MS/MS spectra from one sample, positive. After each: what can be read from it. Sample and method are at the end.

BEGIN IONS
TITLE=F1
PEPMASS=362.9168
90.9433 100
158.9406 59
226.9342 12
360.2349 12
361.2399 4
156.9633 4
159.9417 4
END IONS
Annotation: Reads as inorganic or metal-containing ion. Confidence 0.80. Retention time: 634 s.

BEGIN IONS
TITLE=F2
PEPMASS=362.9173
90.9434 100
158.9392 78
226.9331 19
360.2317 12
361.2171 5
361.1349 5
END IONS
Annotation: Reads as inorganic or metal-containing ion. Confidence 0.80. Retention time: 635 s.

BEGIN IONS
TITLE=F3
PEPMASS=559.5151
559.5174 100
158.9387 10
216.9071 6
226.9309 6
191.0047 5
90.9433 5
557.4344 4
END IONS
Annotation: Reads as inorganic or metal-containing ion. Confidence 0.80. Retention time: 649 s.

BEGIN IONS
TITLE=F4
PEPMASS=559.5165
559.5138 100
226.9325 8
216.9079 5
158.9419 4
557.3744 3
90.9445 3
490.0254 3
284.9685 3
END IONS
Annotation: Reads as inorganic or metal-containing ion. Confidence 0.80. Retention time: 652 s.

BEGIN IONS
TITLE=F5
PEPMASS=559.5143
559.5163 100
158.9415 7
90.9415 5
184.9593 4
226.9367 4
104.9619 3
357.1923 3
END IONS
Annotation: Reads as inorganic or metal-containing ion. A better scan would help confirm this. Confidence 0.70. Retention time: 654 s.

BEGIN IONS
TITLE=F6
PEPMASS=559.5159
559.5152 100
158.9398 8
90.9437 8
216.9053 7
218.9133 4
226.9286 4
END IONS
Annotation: Reads as inorganic or metal-containing ion. A better scan would help confirm this. Confidence 0.75. Retention time: 655 s.

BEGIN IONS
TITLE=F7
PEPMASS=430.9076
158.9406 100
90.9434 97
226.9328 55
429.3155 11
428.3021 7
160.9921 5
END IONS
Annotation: Reads as inorganic or metal-containing ion. Confidence 0.80. Retention time: 660 s.

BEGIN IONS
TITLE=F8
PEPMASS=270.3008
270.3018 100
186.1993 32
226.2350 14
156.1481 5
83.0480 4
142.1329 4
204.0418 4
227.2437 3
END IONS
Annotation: No confident formula. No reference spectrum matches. Retention time: 665 s.

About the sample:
Organism listed for the study: Rivulariaceae
MS platform: maXis
Sample: method: C18 reversed phase LC-MS/MS, maXis Q-TOF, ESI
Study: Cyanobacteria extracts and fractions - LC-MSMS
Tags: Rivulariaceae, Cyanobacteria
